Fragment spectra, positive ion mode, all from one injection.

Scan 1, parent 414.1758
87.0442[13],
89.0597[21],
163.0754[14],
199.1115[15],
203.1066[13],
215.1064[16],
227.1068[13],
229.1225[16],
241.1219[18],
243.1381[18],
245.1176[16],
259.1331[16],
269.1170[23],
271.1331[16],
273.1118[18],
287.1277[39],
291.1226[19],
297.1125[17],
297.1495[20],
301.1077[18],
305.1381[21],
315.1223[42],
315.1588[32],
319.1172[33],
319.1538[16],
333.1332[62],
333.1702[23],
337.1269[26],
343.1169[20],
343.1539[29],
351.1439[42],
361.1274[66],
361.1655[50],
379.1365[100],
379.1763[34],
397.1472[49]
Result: C19H28NO9+; most likely C19H24O9 as [M+NH4]+. No structure assigned. Retention 5.0 min.
Annotated peaks: 87.0442: C4H7O2+; 89.0597: C4H9O2+; 163.0754: C10H11O2+; 199.1115: C14H15O+; 203.1066: C13H15O2+; 215.1064: C14H15O2+; 227.1068: C15H15O2+; 229.1225: C15H17O2+; 241.1219: C16H17O2+; 243.1381: C16H19O2+; 245.1176: C15H17O3+; 259.1331: C16H19O3+; 269.1170: C17H17O3+; 271.1331: C17H19O3+; 273.1118: C16H17O4+; 287.1277: C17H19O4+; 291.1226: C16H19O5+; 297.1125: C18H17O4+; 301.1077: C17H17O5+; 305.1381: C17H21O5+; 315.1223: C18H19O5+ loss of CH9NO4; 319.1172: C17H19O6+ loss of C2H9NO3; 319.1538: C18H23O5+ loss of CH5NO4; 333.1332: C18H21O6+ loss of CH7NO3; 343.1169: C19H19O6+ loss of H9NO3; 351.1439: C18H23O7+ loss of CH5NO2; 361.1274: C19H21O7+ loss of 2 H2O + NH3

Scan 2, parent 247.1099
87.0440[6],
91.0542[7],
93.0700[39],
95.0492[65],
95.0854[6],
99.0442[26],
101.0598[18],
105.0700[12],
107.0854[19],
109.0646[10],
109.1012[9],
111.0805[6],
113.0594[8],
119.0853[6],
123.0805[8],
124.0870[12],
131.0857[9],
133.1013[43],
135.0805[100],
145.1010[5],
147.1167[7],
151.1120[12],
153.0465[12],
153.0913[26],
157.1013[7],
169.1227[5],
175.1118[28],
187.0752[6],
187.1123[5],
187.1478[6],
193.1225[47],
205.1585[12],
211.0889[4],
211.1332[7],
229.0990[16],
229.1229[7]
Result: Precursor loses H2O to 229.0990. Small ions: 157.1013 C12H13+, 151.1120 C10H15O+, 145.1010 C11H13+, 133.1013 C10H13+, 131.0857 C10H11+, 123.0805 C8H11O+, 119.0853 C9H11+, 111.0805 C7H11O+, 109.1012 C8H13+, 107.0854 C8H11+, 105.0700 C8H9+, 101.0598 C5H9O2+, 99.0442 C5H7O2+, 95.0854 C7H11+, 95.0492 C6H7O+, 93.0700 C7H9+, 91.0542 C7H7+, 87.0440 C4H7O2+. Retention 6.8 min.

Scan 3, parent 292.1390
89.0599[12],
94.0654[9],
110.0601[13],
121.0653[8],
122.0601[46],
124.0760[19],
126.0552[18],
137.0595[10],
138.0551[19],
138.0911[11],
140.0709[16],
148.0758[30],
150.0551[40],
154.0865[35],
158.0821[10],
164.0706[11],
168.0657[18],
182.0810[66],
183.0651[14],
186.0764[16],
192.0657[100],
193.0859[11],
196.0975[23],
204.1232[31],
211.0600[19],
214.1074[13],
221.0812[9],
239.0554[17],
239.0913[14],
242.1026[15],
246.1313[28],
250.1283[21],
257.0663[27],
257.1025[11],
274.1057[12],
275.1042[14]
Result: C12H22NO7+; most likely C12H21NO7 as [M+H]+. No structure assigned. Retention 2.5 min.
Annotated peaks: 89.0599: C4H9O2+; 94.0654: C6H8N+; 110.0601: C6H8NO+; 121.0653: C8H9O+; 122.0601: C7H8NO+; 124.0760: C7H10NO+; 126.0552: C6H8NO2+; 137.0595: C8H9O2+; 138.0551: C7H8NO2+; 138.0911: C8H12NO+; 140.0709: C7H10NO2+; 148.0758: C9H10NO+; 150.0551: C8H8NO2+; 154.0865: C8H12NO2+; 158.0821: C7H12NO3+; 164.0706: C9H10NO2+; 182.0810: C9H12NO3+; 183.0651: C9H11O4+; 186.0764: C8H12NO4+; 192.0657: C10H10NO3+; 193.0859: C11H13O3+ loss of CH9NO4; 196.0975: C10H14NO3+ loss of C2H8O4; 204.1232: C9H18NO4+ loss of C3H4O3; 211.0600: C10H11O5+ loss of C2H11NO2; 214.1074: C10H16NO4+ loss of C2H6O3; 221.0812: C12H13O4+ loss of H9NO3; 239.0913: C12H15O5+ loss of 2 H2O + NH3; 242.1026: C11H16NO5+ loss of CH6O2; 250.1283: C10H20NO6+ loss of C2H2O; 257.1025: C12H17O6+ loss of H2O + NH3; 274.1057: C12H18O7+•

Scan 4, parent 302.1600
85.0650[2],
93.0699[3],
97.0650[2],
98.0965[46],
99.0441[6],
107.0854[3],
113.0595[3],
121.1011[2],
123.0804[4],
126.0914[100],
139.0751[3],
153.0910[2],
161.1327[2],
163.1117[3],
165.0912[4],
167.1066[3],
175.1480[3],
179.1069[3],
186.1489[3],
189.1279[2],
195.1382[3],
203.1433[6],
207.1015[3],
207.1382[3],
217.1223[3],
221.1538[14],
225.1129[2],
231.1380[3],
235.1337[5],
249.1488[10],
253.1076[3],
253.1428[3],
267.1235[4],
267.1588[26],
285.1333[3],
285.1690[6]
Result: Tentative composition C14H24NO6+. Retention 6.2 min.
Annotated peaks: 99.0441: C5H7O2+; 165.0912: C10H13O2+; 267.1235: C14H19O5+ loss of H2O + NH3

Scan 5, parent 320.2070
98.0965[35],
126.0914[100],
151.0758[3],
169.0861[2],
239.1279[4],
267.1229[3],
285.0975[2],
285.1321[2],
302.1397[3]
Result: C15H30NO6+; most likely C15H29NO6 as [M+H]+. No structure assigned. Retention 4.5 min.
Annotated peaks: 98.0965: C6H12N+; 126.0914: C7H12NO+

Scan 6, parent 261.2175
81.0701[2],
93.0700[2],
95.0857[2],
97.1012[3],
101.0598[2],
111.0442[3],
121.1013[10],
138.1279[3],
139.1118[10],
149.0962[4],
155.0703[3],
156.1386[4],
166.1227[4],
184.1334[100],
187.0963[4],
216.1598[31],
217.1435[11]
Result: Precursor loses C2H7N to 216.1598. Small ions: 139.1118 C9H15O+. Candidate ion formulas, none certain: C13H29N2O3+ (79% of fragment height). Retention 6.6 min.

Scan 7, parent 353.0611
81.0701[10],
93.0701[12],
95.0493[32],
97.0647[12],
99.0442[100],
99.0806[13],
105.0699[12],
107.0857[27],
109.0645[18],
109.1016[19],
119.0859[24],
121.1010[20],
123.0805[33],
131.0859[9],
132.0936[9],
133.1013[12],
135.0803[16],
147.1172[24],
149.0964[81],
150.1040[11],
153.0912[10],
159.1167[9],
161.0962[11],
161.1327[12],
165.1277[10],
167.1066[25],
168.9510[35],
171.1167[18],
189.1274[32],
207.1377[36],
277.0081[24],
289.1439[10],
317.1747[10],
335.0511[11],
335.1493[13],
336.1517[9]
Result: Precursor loses H2O to 335.0511. Small ions: 149.0964 C10H13O+, 147.1172 C11H15+, 135.0803 C9H11O+, 133.1013 C10H13+, 131.0859 C10H11+, 123.0805 C8H11O+, 121.1010 C9H13+, 119.0859 C9H11+, 109.1016 C8H13+, 107.0857 C8H11+, 105.0699 C8H9+, 99.0806 C6H11O+, 99.0442 C5H7O2+, 97.0647 C6H9O+, 95.0493 C6H7O+, 93.0701 C7H9+, 81.0701 C6H9+. Candidate ion formulas, none certain: C14H18BrN4O2+ (91% of fragment height). Retention 6.4 min.

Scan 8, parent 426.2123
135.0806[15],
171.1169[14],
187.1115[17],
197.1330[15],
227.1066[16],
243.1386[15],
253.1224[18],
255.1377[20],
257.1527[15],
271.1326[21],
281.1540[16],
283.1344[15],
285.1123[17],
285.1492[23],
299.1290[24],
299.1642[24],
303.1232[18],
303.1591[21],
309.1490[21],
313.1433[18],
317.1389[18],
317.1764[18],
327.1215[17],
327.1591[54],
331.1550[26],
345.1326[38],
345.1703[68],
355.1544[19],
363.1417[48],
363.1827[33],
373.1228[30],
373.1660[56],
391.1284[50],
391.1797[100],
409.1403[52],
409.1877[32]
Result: C21H32NO8+; most likely C21H28O8 as [M+NH4]+. No structure assigned. Retention 5.7 min.
Annotated peaks: 135.0806: C9H11O+; 171.1169: C13H15+; 187.1115: C13H15O+; 197.1330: C15H17+; 227.1066: C15H15O2+; 243.1386: C16H19O2+; 281.1540: C19H21O2+; 283.1344: C18H19O3+; 285.1492: C18H21O3+; 299.1290: C18H19O4+; 299.1642: C19H23O3+; 303.1591: C18H23O4+; 309.1490: C20H21O3+; 313.1433: C19H21O4+; 317.1389: C18H21O5+; 317.1764: C19H25O4+; 327.1591: C20H23O4+ loss of CH9NO4; 331.1550: C19H23O5+ loss of C2H9NO3; 345.1326: C19H21O6+ loss of C2H11NO2; 345.1703: C20H25O5+ loss of CH7NO3; 355.1544: C21H23O5+ loss of H9NO3; 373.1660: C21H25O6+ loss of 2 H2O + NH3; 409.1877: C21H29O8+ loss of NH3

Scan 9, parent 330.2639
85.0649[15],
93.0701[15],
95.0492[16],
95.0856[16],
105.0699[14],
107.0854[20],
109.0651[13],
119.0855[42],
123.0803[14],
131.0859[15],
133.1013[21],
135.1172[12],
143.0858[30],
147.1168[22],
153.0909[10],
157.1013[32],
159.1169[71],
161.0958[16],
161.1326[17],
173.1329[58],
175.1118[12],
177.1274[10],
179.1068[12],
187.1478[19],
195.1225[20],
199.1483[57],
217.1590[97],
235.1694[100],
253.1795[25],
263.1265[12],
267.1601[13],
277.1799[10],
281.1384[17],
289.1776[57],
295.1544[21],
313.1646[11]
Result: C18H36NO4+; most likely C18H32O4 as [M+NH4]+. No structure assigned. Retention 7.5 min.
Annotated peaks: 85.0649: C5H9O+; 93.0701: C7H9+; 95.0492: C6H7O+; 95.0856: C7H11+; 105.0699: C8H9+; 107.0854: C8H11+; 109.0651: C7H9O+; 119.0855: C9H11+; 123.0803: C8H11O+; 131.0859: C10H11+; 133.1013: C10H13+; 135.1172: C10H15+; 143.0858: C11H11+; 147.1168: C11H15+; 153.0909: C9H13O2+; 157.1013: C12H13+; 159.1169: C12H15+; 161.0958: C11H13O+; 161.1326: C12H17+; 173.1329: C13H17+; 175.1118: C12H15O+; 177.1274: C12H17O+; 179.1068: C11H15O2+; 199.1483: C15H19+; 217.1590: C15H21O+; 235.1694: C15H23O2+ loss of C3H13NO2; 253.1795: C15H25O3+ loss of C3H11NO

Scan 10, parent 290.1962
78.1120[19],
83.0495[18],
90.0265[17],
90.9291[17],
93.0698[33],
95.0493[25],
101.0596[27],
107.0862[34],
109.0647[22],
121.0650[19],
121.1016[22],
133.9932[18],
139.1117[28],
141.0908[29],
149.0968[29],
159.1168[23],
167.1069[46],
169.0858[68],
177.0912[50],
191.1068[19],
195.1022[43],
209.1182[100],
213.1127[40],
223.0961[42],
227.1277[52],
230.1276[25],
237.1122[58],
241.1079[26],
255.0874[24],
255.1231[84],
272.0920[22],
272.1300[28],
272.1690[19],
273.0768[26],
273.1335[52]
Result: Tentative composition C14H28NO5+. Retention 5.4 min.
Annotated peaks: 83.0495: C5H7O+; 93.0698: C7H9+; 95.0493: C6H7O+; 101.0596: C5H9O2+; 107.0862: C8H11+; 109.0647: C7H9O+; 121.0650: C8H9O+; 121.1016: C9H13+; 139.1117: C9H15O+; 141.0908: C8H13O2+; 149.0968: C10H13O+; 159.1168: C12H15+; 177.0912: C11H13O2+; 191.1068: C12H15O2+ loss of C2H13NO3; 195.1022: C11H15O3+ loss of C3H13NO2; 209.1182: C12H17O3+ loss of C2H11NO2; 213.1127: C11H17O4+ loss of C3H11NO; 227.1277: C12H19O4+ loss of C2H9NO

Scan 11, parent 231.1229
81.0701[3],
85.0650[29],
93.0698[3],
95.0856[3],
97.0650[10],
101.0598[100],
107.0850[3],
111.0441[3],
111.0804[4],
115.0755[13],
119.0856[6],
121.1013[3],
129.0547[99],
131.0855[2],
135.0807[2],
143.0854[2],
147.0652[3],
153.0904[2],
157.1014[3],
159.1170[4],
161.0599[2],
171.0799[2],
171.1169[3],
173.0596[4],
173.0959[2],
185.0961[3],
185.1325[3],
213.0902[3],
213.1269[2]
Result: C11H19O5+; most likely C11H18O5 as [M+H]+. No structure assigned. Retention 6.2 min.
Annotated peaks: 85.0650: C5H9O+; 97.0650: C6H9O+; 101.0598: C5H9O2+; 115.0755: C6H11O2+; 119.0856: C9H11+; 129.0547: C6H9O3+

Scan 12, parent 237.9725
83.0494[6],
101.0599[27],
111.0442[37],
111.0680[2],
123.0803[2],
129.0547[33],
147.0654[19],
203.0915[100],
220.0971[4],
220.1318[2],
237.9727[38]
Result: No annotation. Retention 2.6 min.

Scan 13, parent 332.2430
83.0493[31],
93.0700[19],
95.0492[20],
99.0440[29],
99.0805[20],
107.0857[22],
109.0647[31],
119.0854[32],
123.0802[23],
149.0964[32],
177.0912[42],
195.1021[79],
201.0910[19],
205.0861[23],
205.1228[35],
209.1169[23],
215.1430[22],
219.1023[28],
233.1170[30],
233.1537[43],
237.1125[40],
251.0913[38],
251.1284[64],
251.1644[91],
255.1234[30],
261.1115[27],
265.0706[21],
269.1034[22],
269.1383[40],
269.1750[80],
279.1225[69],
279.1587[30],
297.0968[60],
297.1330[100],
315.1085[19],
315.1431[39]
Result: Small ions: 119.0854 C9H11+, 109.0647 C7H9O+, 107.0857 C8H11+, 99.0805 C6H11O+, 99.0440 C5H7O2+, 95.0492 C6H7O+, 93.0700 C7H9+, 83.0493 C5H7O+. Retention 4.9 min.

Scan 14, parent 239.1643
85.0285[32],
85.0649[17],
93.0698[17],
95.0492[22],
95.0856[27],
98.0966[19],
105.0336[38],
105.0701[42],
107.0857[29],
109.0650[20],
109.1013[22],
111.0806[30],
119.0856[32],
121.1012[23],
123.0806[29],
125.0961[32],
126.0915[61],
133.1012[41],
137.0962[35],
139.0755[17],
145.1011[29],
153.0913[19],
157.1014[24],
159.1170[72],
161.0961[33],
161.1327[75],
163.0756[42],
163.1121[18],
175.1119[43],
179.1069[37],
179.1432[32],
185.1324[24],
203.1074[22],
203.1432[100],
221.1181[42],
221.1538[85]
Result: C14H23O3+; most likely C14H22O3 as [M+H]+. No structure assigned. Retention 6.4 min.
Annotated peaks: 85.0285: C4H5O2+; 85.0649: C5H9O+; 93.0698: C7H9+; 95.0492: C6H7O+; 95.0856: C7H11+; 105.0336: C7H5O+; 105.0701: C8H9+; 107.0857: C8H11+; 109.0650: C7H9O+; 109.1013: C8H13+; 111.0806: C7H11O+; 119.0856: C9H11+; 121.1012: C9H13+; 123.0806: C8H11O+; 125.0961: C8H13O+; 133.1012: C10H13+; 137.0962: C9H13O+; 139.0755: C8H11O2+; 145.1011: C11H13+ loss of C3H10O3; 153.0913: C9H13O2+ loss of C5H10O; 157.1014: C12H13+ loss of C2H10O3; 159.1170: C12H15+ loss of C2H8O3; 161.0961: C11H13O+ loss of C3H10O2; 161.1327: C12H17+ loss of C2H6O3; 163.1121: C11H15O+ loss of C3H8O2; 175.1119: C12H15O+ loss of C2H8O2; 179.1069: C11H15O2+ loss of C3H8O; 179.1432: C12H19O+ loss of C2H4O2; 185.1324: C14H17+ loss of 3 H2O; 203.1432: C14H19O+ loss of 2 H2O; 221.1538: C14H21O2+ loss of H2O

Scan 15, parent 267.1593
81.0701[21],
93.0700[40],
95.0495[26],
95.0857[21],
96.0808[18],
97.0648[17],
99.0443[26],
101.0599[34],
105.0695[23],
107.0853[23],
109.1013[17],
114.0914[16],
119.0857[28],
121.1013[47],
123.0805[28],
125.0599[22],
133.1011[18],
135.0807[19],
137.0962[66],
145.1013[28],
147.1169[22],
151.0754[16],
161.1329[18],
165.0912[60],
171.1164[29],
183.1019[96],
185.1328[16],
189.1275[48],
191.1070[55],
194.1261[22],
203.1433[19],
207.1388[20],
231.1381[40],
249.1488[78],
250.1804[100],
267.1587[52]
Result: Composition C15H23O4+; not identified further. Retention 6.8 min.
Annotated peaks: 81.0701: C6H9+; 93.0700: C7H9+; 95.0495: C6H7O+; 95.0857: C7H11+; 97.0648: C6H9O+; 99.0443: C5H7O2+; 101.0599: C5H9O2+; 105.0695: C8H9+; 107.0853: C8H11+; 109.1013: C8H13+; 119.0857: C9H11+; 121.1013: C9H13+; 123.0805: C8H11O+; 125.0599: C7H9O2+; 133.1011: C10H13+; 135.0807: C9H11O+; 137.0962: C9H13O+; 145.1013: C11H13+; 147.1169: C11H15+; 151.0754: C9H11O2+; 161.1329: C12H17+; 165.0912: C10H13O2+; 171.1164: C13H15+ loss of C2H8O4; 183.1019: C10H15O3+ loss of C5H8O; 185.1328: C14H17+ loss of CH6O4; 189.1275: C13H17O+ loss of C2H6O3; 191.1070: C12H15O2+ loss of C3H8O2; 203.1433: C14H19O+ loss of CH2O2 + H2O; 207.1388: C13H19O2+ loss of C2H4O2; 231.1381: C15H19O2+ loss of 2 H2O; 249.1488: C15H21O3+ loss of H2O; 267.1587: C15H23O4+ precursor

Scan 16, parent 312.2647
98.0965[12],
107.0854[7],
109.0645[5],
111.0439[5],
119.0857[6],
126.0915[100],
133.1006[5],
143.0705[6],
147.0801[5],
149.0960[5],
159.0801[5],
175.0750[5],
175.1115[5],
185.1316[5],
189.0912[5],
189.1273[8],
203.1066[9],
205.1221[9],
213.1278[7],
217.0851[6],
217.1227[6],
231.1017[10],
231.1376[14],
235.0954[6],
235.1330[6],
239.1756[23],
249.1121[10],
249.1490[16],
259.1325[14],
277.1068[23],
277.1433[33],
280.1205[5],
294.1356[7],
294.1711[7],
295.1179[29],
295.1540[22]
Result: Tentative composition C17H34N3O2+. Retention 5.5 min.

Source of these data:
Source given for the study: environmental samples
Acquired on: Q Exactive
Study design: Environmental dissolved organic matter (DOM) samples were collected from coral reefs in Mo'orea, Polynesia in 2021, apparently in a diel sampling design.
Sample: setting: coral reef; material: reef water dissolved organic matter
Title: Moorea2021 Diel PearlJam Recharge
Tags: Coral reefs, DOM
Repository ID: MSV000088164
